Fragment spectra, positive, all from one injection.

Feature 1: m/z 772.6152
major [above 50% of base peak]: 85.1014 [C6H13+], 89.0598 [C4H9O2+], 103.0754 [C5H11O2+] | moderate [15-50%]: 87.0805 [C5H11O+], 131.1068 [C7H15O2+], 133.0858 [C6H13O3+], 147.1017 [C7H15O3+], 271.2636 [C17H35O2+] | minor [below 15%]: 83.0856 [C6H11+], 87.0443 [C4H7O2+], 97.1014 [C7H13+], 99.1170 [C7H15+], 101.0598 [C5H9O2+], 111.1170 [C8H15+], 113.1325 [C8H17+], 117.0701 [C9H9+], 117.0910 [C6H13O2+], 145.1225 [C8H17O2+], 169.1944 [C12H25+], 175.1333 [C9H19O3+], 191.1278 [C9H19O4+], 205.1434 [C10H21O4+], 213.2207 [C14H29O+], 227.2372 [C15H31O+], 257.2482 [C16H33O2+], 315.2906 [C19H39O3+], 329.3064 [C20H41O3+], 772.6097 [precursor]
Best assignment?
Ion formula probably C40H86NO12+. Estimated probability 0.67. Elutes at 5.9 min.
Structure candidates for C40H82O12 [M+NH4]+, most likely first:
CCCCCCCCCCCCOCC(C)OCC(C)OCC(C)OCC(C)OCC(C)OCC(C)OCCOCCOCCOCCOCCO: 0.22
not listed: 0.78

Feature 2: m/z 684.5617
major [above 50% of base peak]: 85.1013 [C6H13+], 89.0598, 103.0754 [C5H11O2+] | moderate [15-50%]: 87.0806 [C5H11O+], 99.1169 [C7H15+], 147.1016 [C7H15O3+], 227.2371 [C15H31O+], 271.2635 [C17H35O2+] | minor [below 15%]: 83.0858 [C6H11+], 87.0442 [C4H7O2+], 97.1013 [C7H13+], 101.0598 [C5H9O2+], 111.1169 [C8H15+], 113.1324 [C8H17+], 117.0911 [C6H13O2+], 127.1481 [C9H19+], 131.1068 [C7H15O2+], 133.0860, 145.1225 [C8H17O2+], 161.1176 [C8H17O3+], 169.1952 [C12H25+], 205.1436 [C10H21O4+], 285.2791 [C18H37O2+], 329.3050 [C20H41O3+], 386.3427, 387.3454, 447.3474, 684.5598 [precursor]
Best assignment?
Likely formula C36H74O10 ([M+NH4]+, ion C36H78NO10+). Estimated probability 0.99. Elutes at 6.0 min.
Structure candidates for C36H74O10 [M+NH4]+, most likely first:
CCCCCCCCCCCCOCC(C)OCC(C)OCC(C)OCC(C)OCC(C)OCC(C)OCCOCCOCCO: 0.27
not listed: 0.73

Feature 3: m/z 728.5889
major [above 50% of base peak]: 85.1014 [C6H13+], 89.0598 | moderate [15-50%]: 99.1170 [C7H15+], 103.0755 [C5H11O2+], 117.0700 [C9H9+], 117.0912 [C6H13O2+], 133.0860, 147.1016 [C7H15O3+], 227.2376 [C15H31O+], 271.2637 [C17H35O2+], 285.2788 [C18H37O2+] | minor [below 15%]: 83.0857 [C6H11+], 87.0442 [C4H7O2+], 87.0805 [C5H11O+], 95.0856 [C7H11+], 97.0649 [C6H9O+], 97.1013 [C7H13+], 101.0598 [C5H9O2+], 109.1013 [C8H13+], 111.1170 [C8H15+], 113.1324 [C8H17+], 119.0855 [C9H11+], 127.1483 [C9H19+], 131.1065 [C7H15O2+], 145.1224 [C8H17O2+], 161.1172 [C8H17O3+], 169.1952 [C12H25+], 299.2940 [C19H39O2+]
Annotation?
[M+NH4]+ of C38H78O11; a weak lead is CCCCCCCCCCCCOCC(C)OCC(C)OCC(C)OCC(C)OCC(C)OCC(C)OCCOCCOCCOCCO or something close to it. Likely class: Organooxygen compounds. Estimated probability 0.51. Elutes at 6.0 min.

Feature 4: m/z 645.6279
major [above 50% of base peak]: 284.2950 [C18H38NO+] | moderate [15-50%]: 362.3419 [C24H44NO+] | minor [below 15%]: 83.0857 [C6H11+], 95.0856, 100.1121 [C6H14N+], 280.2633, 310.3104 [C20H40NO+], 336.3263 [C22H42NO+]
What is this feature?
Ion formula probably C42H81N2O2+. Estimated probability 0.63. Elutes at 5.9 min.

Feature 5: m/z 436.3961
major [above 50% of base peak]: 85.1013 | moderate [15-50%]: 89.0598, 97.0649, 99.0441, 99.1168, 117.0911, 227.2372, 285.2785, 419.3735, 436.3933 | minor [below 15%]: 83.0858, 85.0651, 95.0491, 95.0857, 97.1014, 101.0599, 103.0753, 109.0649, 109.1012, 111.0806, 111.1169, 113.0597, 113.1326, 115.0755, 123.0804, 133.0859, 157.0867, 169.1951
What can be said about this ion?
Small ions: 169.1951 C12H25+, 115.0755 C6H11O2+, 113.1326 C8H17+, 111.1169 C8H15+, 111.0806 C7H11O+, 109.1012 C8H13+, 101.0599 C5H9O2+, 99.1168 C7H15+, 97.1014 C7H13+, 95.0857 C7H11+, 89.0598 C4H9O2+, 85.1013 C6H13+, 83.0858 C6H11+. Often a marker: 89.0598 (polyethylene glycol unit); isomers are possible. No formula scored well. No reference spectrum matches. Elutes at 6.0 min.

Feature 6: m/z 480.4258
major [above 50% of base peak]: 85.1013 [C6H13+], 103.0754 [C5H11O2+] | moderate [15-50%]: 117.0911 [C6H13O2+], 227.2372 [C15H31O+], 271.2635 | minor [below 15%]: 83.0857 [C6H11+], 87.0806 [C5H11O+], 89.0598, 97.0647, 97.1012 [C7H13+], 99.1169 [C7H15+], 101.0598 [C5H9O2+], 111.1169 [C8H15+], 113.1325 [C8H17+], 117.0699, 127.1480, 133.0860, 145.1224, 161.1175 [C8H17O3+], 169.1951 [C12H25+], 198.9581, 199.9656, 219.1588 [C11H23O4+], 237.1695, 285.2790, 299.2946, 329.3056, 463.3998 [C26H55O6+ (loss of NH3)]
Identity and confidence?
Likely formula C26H54O6 ([M+NH4]+, ion C26H58NO6+). Likely class: Organooxygen compounds. Estimated probability 0.85. Elutes at 5.9 min.
Structure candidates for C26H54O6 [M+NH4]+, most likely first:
CCCCCCCCCCCCOCCOCC(C)OCC(C)OCC(C)OCC(C)O (in silico): 0.10
not listed: 0.90

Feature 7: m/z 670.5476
major [above 50% of base peak]: 85.1013 [C6H13+], 89.0598, 103.0754 [C5H11O2+] | moderate [15-50%]: 87.0806 [C5H11O+], 99.1169 [C7H15+], 133.0860, 147.1017 [C7H15O3+], 227.2367 [C15H31O+], 271.2632 [C17H35O2+], 387.2724 | minor [below 15%]: 81.0701 [C6H9+], 83.0858 [C6H11+], 87.0442 [C4H7O2+], 95.0857 [C7H11+], 97.1013 [C7H13+], 101.0599 [C5H9O2+], 109.1016 [C8H13+], 111.1170 [C8H15+], 113.1324 [C8H17+], 117.0911 [C6H13O2+], 123.0803, 131.1064 [C7H15O2+], 145.1225 [C8H17O2+], 169.1954 [C12H25+], 191.1277 [C9H19O4+], 284.2947 [C18H38NO+], 285.2781 [C18H37O2+], 329.3059 [C20H41O3+]
Identity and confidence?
[M+NH4]+ of C35H72O10; a weak lead is CCCCCCCCCCCCOCC(C)OCC(C)OCC(C)OCC(C)OCC(C)OCCOCCOCCOCCO or something close to it. Estimated probability 0.52. Elutes at 5.9 min.

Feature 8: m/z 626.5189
major [above 50% of base peak]: 85.1013 [C6H13+], 89.0598, 103.0754 [C5H11O2+] | moderate [15-50%]: 87.0806 [C5H11O+], 147.1016 [C7H15O3+], 227.2371 [C15H31O+], 271.2631 [C17H35O2+] | minor [below 15%]: 83.0856 [C6H11+], 87.0441 [C4H7O2+], 97.1012 [C7H13+], 99.1169 [C7H15+], 101.0598 [C5H9O2+], 111.1169 [C8H15+], 113.1327 [C8H17+], 117.0699 [C9H9+], 117.0910 [C6H13O2+], 127.1481, 131.1069 [C7H15O2+], 133.0860, 145.1227 [C8H17O2+], 161.1177 [C8H17O3+], 169.1953 [C12H25+], 191.1282 [C9H19O4+], 205.1432 [C10H21O4+], 284.2955 [C18H38NO+], 285.2776 [C18H37O2+], 329.3062 [C20H41O3+], 626.5204 [precursor]
What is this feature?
[M+NH4]+ of C33H68O9; a weak lead is CCCCCCCCCCCCOCC(C)OCC(C)OCC(C)OCC(C)OCC(C)OCCOCCOCCO or something close to it. Estimated probability 0.52. Elutes at 5.9 min.
Structure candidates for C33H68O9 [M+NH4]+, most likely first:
CCCCCCCCCCCCOCC(C)OCC(C)OCC(C)OCC(C)OCC(C)OCCOCCOCCO: 0.27
not listed: 0.73

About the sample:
Source: Marinobacter
MS platform: Q Exactive
Preparation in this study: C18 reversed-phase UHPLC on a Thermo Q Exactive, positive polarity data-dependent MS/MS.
Run details: treatment: iron 3 mM
Data set: Bacterial inhibitory zone exp 20190118
